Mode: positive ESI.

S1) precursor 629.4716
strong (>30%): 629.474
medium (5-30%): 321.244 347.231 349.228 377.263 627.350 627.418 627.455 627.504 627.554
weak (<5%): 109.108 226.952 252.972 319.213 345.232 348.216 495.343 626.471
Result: Tentative composition C37H66NaO6+. A better scan would help confirm this. Eluted at 9.2 min.

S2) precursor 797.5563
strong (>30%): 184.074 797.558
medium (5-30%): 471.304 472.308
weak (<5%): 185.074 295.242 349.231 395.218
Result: A weak lead: PC 36:5;O, C44H78NO9P, [M+H]+. The selected precursor is its M+1 isotope peak. (p = 0.62). Eluted at 7.7 min.

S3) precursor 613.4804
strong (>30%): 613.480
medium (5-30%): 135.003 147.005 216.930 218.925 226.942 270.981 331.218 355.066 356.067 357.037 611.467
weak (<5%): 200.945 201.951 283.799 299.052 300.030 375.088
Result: Tentative composition C37H66NaO5+. This ion alone may not settle the call. Eluted at 9.8 min.

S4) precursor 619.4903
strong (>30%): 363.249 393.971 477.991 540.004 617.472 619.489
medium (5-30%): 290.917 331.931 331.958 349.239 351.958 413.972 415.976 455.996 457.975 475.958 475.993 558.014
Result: Tentative composition C38H67O6+. A better scan would help confirm this. Some main peaks are unassigned, so the spectrum may be mixed. Eluted at 9.2 min.

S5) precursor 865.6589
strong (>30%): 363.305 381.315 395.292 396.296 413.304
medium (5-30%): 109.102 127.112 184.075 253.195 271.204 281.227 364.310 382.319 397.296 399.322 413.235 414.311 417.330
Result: Tentative composition C54H89O8+. This ion alone may not settle the call. (p = 0.55). Eluted at 8.5 min.
Annotated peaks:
- 109.102 C8H13+
- 127.112 C8H15O+
- 253.195 C19H25+
- 271.204 C19H27O+
- 281.227 C21H29+
- 363.305 C27H39+
- 381.315 C27H41O+
- 395.292 C27H39O2+
- 399.322 C27H43O2+
- 413.235 C25H33O5+
- 413.304 C27H41O3+

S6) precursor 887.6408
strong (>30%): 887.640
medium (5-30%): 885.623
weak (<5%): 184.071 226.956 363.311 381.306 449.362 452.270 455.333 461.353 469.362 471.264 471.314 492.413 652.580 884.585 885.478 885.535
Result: Tentative composition C54H88NaO8+. This ion alone may not settle the call. Eluted at 8.6 min.

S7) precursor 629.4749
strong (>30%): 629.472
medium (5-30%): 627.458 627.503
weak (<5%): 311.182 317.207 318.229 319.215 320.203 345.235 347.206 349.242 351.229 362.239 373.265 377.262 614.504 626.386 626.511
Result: Composition C37H66NaO6+; not identified further. A better scan would help confirm this. Eluted at 9.2 min.

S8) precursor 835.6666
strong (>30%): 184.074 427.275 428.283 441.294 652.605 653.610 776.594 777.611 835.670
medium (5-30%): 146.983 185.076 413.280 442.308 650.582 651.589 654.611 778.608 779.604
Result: A weak lead: SM 44:4;O3, C49H93N2O7P, [M+H-H2O]+. (p = 0.62). Eluted at 8.4 min.
Annotated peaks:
- 146.983 C4H4O4P+
- 652.605 C44H78NO2+
- 776.594 C46H83NO6P+ (loss of C3H9N)
- 777.611 C47H86O6P+ (loss of C2H6N2)
- 778.608 C46H85NO6P+ (loss of C3H7N)
- 779.604 C45H84N2O6P+ (loss of C4H8)
- 835.670 C49H92N2O6P+ (precursor)

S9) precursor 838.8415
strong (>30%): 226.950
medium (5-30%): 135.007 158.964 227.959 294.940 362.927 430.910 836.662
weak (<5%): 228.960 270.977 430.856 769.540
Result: Likely salt cluster ion: C12H8O20F6Na11+. (p = 0.89). Eluted at 10.6 min.

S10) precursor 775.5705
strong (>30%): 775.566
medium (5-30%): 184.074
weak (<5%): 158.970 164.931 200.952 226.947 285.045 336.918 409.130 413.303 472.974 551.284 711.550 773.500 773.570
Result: Tentative composition C42H81NO9P+. The selected precursor is its M+1 isotope peak. Eluted at 9.3 min.

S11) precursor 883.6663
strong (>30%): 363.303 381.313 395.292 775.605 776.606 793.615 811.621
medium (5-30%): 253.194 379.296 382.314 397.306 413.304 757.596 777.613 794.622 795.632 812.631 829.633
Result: Precursor loses 3 H2O to 829.633. Formula: undetermined. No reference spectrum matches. Eluted at 7.8 min.

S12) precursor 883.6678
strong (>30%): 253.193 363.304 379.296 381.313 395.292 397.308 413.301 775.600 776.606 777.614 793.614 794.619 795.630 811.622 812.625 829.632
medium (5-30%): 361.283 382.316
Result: Precursor loses 3 H2O to 829.632. Formula: undetermined. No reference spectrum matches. Eluted at 7.8 min.

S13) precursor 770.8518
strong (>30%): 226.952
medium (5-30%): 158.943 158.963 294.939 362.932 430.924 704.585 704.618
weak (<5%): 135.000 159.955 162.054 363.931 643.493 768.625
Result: Likely salt cluster ion: C11H7O18F6Na10+. (p = 0.90). Eluted at 10.4 min.

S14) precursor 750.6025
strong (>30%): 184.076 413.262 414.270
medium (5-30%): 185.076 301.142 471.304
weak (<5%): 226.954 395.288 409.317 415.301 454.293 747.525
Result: Tentative formulas, best first: C41H85NO8P+ 0.37. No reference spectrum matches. Eluted at 8.3 min.

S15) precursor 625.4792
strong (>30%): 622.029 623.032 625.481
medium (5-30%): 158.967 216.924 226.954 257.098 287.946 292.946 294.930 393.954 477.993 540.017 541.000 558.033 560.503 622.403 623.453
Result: Tentative composition C38H66NaO5+. This ion alone may not settle the call. Some main peaks are unassigned, so the spectrum may be mixed. Eluted at 9.6 min.

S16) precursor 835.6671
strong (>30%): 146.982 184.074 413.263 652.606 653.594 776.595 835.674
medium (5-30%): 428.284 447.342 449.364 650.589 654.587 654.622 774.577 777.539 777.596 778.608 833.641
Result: Probably SM 44:4;O3, C49H93N2O7P, as [M+H-H2O]+. (p = 0.74). Eluted at 8.2 min.
Annotated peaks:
- 146.982 C4H4O4P+
- 776.595 C46H83NO6P+ (loss of C3H9N)
- 778.608 C46H85NO6P+ (loss of C3H7N)
- 835.674 C49H92N2O6P+ (precursor)

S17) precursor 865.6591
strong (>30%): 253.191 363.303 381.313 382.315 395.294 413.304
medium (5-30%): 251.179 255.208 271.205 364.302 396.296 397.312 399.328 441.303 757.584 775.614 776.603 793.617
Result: Tentative composition C54H89O8+. This ion alone may not settle the call. (p = 0.61). Eluted at 8.6 min.
Annotated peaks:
- 251.179 C19H23+
- 255.208 C19H27+
- 271.205 C19H27O+
- 363.303 C27H39+
- 381.313 C27H41O+
- 395.294 C27H39O2+
- 397.312 C27H41O2+
- 399.328 C27H43O2+
- 413.304 C27H41O3+
- 441.303 C28H41O4+
- 775.614 C47H83O8+ (loss of C7H6)
- 793.617 C54H81O4+ (loss of H8O4)

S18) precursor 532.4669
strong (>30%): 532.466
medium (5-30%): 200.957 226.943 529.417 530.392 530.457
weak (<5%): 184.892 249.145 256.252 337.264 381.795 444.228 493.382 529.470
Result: Tentative composition C34H62NO3+. A better scan would help confirm this. Eluted at 8.9 min.

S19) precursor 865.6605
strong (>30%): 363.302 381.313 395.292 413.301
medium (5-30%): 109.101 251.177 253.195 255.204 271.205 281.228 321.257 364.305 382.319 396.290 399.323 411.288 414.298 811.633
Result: Tentative composition C54H89O8+. This ion alone may not settle the call. (p = 0.53). Eluted at 8.5 min.
Annotated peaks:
- 109.101 C8H13+
- 251.177 C19H23+
- 253.195 C19H25+
- 271.205 C19H27O+
- 281.228 C21H29+
- 321.257 C24H33+
- 363.302 C27H39+
- 381.313 C27H41O+
- 395.292 C27H39O2+
- 399.323 C27H43O2+
- 411.288 C27H39O3+
- 413.301 C27H41O3+

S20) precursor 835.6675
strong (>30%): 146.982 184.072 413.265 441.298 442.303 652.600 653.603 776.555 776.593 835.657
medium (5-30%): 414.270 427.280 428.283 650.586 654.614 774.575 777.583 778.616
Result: Probably SM 44:4;O3, C49H93N2O7P, as [M+H-H2O]+. (p = 0.74). Eluted at 8.3 min.
Annotated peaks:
- 184.072 C5H15NO4P+
- 652.600 C44H78NO2+
- 776.593 C46H83NO6P+ (loss of C3H9N)
- 777.583 C45H82N2O6P+ (loss of C4H10)
- 778.616 C46H85NO6P+ (loss of C3H7N)

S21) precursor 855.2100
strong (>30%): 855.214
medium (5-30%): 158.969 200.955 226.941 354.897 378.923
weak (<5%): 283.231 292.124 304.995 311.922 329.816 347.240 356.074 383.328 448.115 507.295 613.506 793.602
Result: Tentative composition C42H40NaO18+. A better scan would help confirm this. Eluted at 9.3 min.

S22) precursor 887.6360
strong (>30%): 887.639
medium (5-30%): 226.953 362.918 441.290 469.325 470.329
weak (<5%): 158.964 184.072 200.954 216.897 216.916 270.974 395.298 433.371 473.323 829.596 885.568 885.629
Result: Tentative composition C54H88NaO8+. This ion alone may not settle the call. Eluted at 8.8 min.

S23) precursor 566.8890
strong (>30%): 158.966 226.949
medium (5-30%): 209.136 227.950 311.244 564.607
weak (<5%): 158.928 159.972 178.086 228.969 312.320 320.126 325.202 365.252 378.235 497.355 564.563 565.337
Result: Likely salt cluster ion: C8O8F12Na5+. (p = 0.86). Eluted at 9.6 min.

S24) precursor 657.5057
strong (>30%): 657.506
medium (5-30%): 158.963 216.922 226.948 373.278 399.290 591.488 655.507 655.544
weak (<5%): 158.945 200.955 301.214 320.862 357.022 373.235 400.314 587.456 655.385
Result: Tentative composition C39H70NaO6+. A better scan would help confirm this. Eluted at 9.7 min.

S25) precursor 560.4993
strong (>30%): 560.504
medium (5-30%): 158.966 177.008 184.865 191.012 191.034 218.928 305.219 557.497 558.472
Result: Tentative composition C36H66NO3+. A better scan would help confirm this. Eluted at 9.4 min.

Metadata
Source given for the study: animalia
Acquired on: maXis
Preparation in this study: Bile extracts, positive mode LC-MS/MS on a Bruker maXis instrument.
Material: bile
Method: positive mode LC-MS/MS, maXis
Study: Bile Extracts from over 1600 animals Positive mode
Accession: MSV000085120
